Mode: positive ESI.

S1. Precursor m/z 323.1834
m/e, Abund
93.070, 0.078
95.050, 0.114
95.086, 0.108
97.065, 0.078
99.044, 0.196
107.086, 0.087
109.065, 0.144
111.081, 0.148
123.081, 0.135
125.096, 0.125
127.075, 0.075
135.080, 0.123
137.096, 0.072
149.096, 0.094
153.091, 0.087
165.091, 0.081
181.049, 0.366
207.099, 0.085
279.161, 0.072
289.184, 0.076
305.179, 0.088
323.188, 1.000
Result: Low-mass fragments fit 127.075 C7H11O2+, 111.081 C7H11O+, 109.065 C7H9O+, 107.086 C8H11+, 99.044 C5H7O2+, 97.065 C6H9O+, 95.086 C7H11+, 95.050 C6H7O+, 93.070 C7H9+. Candidate ion formulas, none certain: C18H27O5+ (score 0.25, explains 87%). RT 3.0 min.

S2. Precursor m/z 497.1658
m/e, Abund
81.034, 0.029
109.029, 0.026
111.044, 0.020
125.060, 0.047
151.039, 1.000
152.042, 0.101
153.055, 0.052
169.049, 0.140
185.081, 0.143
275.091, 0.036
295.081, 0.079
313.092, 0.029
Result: Tentatively COc1cc(C(=O)OCC2OC(Oc3cc(OC)c(OC)c(OC)c3)C(O)C(O)C2O)ccc1O or a related isomer (C23H28O12, [M+H]+). Class: Tannins. (p = 0.53). RT 3.0 min.
Chance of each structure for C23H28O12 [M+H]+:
  COc1cc(C(=O)OCC2OC(Oc3cc(OC)c(OC)c(OC)c3)C(O)C(O)C2O)ccc1O (53%)
  not listed (47%)
Assigned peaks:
  m/z 125.060 C7H9O2+
  m/z 151.039 C8H7O3+
  m/z 153.055 C8H9O3+
  m/z 169.049 C8H9O4+
  m/z 185.081 C9H13O4+
  m/z 295.081 C14H15O7+

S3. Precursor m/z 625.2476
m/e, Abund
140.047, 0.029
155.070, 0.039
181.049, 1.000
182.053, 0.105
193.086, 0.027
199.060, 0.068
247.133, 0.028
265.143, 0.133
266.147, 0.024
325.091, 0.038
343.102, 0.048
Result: Tentatively COc1cc(C(=O)OCC2OC(OC3CC4(C)COC(C)(C3)C4(O)C=CC(C)=CC(=O)O)C(O)C(O)C2O)cc(OC)c1O or a related isomer (C30H40O14, [M+H]+). (p = 0.64). RT 3.0 min.
Chance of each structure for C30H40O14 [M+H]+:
  COc1cc(C(=O)OCC2OC(OC3CC4(C)COC(C)(C3)C4(O)C=CC(C)=CC(=O)O)C(O)C(O)C2O)cc(OC)c1O (64%)
  not listed (36%)
Assigned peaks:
  m/z 181.049 C9H9O4+
  m/z 199.060 C9H11O5+
  m/z 265.143 C15H21O4+
  m/z 343.102 C15H19O9+

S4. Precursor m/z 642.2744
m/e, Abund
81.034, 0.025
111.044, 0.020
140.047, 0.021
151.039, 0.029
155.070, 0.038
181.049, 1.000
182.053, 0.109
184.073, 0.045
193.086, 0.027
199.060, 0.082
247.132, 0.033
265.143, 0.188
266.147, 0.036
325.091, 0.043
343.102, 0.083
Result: Tentatively COc1cc(C(=O)OCC2OC(OC3CC4(C)COC(C)(C3)C4(O)C=CC(C)=CC(=O)O)C(O)C(O)C2O)cc(OC)c1O or a related isomer (C30H40O14, [M+NH4]+). (p = 0.57). RT 3.0 min.
Chance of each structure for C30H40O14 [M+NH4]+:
  COc1cc(C(=O)OCC2OC(OC3CC4(C)COC(C)(C3)C4(O)C=CC(C)=CC(=O)O)C(O)C(O)C2O)cc(OC)c1O (57%)
  not listed (43%)
Assigned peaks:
  m/z 181.049 C9H9O4+
  m/z 199.060 C9H11O5+
  m/z 265.143 C15H21O4+
  m/z 325.091 C15H17O8+
  m/z 343.102 C15H19O9+

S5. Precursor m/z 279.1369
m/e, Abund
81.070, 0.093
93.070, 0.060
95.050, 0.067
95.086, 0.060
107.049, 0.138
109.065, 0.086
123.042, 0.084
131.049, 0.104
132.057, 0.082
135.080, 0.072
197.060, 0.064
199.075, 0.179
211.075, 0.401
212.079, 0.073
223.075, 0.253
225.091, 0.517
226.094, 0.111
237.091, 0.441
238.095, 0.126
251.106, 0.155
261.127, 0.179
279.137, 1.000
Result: C19H19O2+; most likely C19H18O2 as [M+H]+. No structure assigned. (p = 0.89). RT 3.0 min.
Chance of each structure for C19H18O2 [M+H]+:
  Oc1ccc2cc1-c1cc(ccc1O)CCC=CC=CC2 (21%)
  Oc1ccc2cc1Oc1ccc(cc1)CCC=CC=CC2 (8%)
  not listed (71%)
Assigned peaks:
  m/z 81.070 C6H9+
  m/z 93.070 C7H9+
  m/z 95.050 C6H7O+
  m/z 95.086 C7H11+
  m/z 107.049 C7H7O+
  m/z 109.065 C7H9O+
  m/z 131.049 C9H7O+
  m/z 132.057 C9H8O+•
  m/z 197.060 C13H9O2+ loss of C6H10
  m/z 199.075 C13H11O2+ loss of C6H8
  m/z 211.075 C14H11O2+ loss of C5H8
  m/z 223.075 C15H11O2+ loss of C4H8
  m/z 225.091 C15H13O2+ loss of C4H6
  m/z 237.091 C16H13O2+ loss of C3H6
  m/z 251.106 C17H15O2+ loss of C2H4
  m/z 261.127 C19H17O+ loss of H2O
  m/z 279.137 C19H19O2+ precursor

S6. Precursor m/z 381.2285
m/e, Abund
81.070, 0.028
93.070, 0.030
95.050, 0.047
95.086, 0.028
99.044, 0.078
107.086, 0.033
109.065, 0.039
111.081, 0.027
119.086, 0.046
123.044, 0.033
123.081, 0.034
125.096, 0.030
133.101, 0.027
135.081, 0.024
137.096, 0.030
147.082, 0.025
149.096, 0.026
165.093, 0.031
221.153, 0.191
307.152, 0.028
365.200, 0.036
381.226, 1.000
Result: Best ion formula, uncertain: C21H33O6+. (p = 0.74). RT 3.0 min.
Assigned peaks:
  m/z 81.070 C6H9+
  m/z 93.070 C7H9+
  m/z 95.050 C6H7O+
  m/z 95.086 C7H11+
  m/z 99.044 C5H7O2+
  m/z 107.086 C8H11+
  m/z 109.065 C7H9O+
  m/z 111.081 C7H11O+
  m/z 119.086 C9H11+
  m/z 123.044 C7H7O2+
  m/z 137.096 C9H13O+
  m/z 221.153 C14H21O2+
  m/z 381.226 C21H33O6+ precursor

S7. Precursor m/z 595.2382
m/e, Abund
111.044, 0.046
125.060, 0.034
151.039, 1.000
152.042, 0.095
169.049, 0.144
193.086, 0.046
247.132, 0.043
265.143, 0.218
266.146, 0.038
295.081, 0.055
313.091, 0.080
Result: Best ion formula, uncertain: C29H39O13+. (p = 0.81). RT 3.0 min.
Assigned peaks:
  m/z 111.044 C6H7O2+
  m/z 151.039 C8H7O3+
  m/z 169.049 C8H9O4+
  m/z 193.086 C11H13O3+
  m/z 247.132 C15H19O3+
  m/z 265.143 C15H21O4+
  m/z 295.081 C14H15O7+
  m/z 313.091 C14H17O8+

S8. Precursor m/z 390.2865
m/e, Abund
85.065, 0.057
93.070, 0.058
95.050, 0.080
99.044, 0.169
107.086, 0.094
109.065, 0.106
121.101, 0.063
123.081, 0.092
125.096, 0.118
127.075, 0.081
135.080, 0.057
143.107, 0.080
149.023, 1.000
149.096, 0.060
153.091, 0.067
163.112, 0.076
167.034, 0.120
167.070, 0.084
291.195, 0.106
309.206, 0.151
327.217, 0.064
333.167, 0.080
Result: Low-mass fragments fit 143.107 C8H15O2+, 127.075 C7H11O2+, 109.065 C7H9O+, 107.086 C8H11+, 99.044 C5H7O2+, 95.050 C6H7O+, 93.070 C7H9+, 85.065 C5H9O+. RT 3.0 min.

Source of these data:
Source given for the study: drinking fountain
Mass spectrometer: Q Exactive
Preparation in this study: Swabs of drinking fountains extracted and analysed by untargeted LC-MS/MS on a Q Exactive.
Setting: public drinking fountain
Material: drinking fountain swab
Data set: Wide MS Course Human Habitat Group 5
Accession: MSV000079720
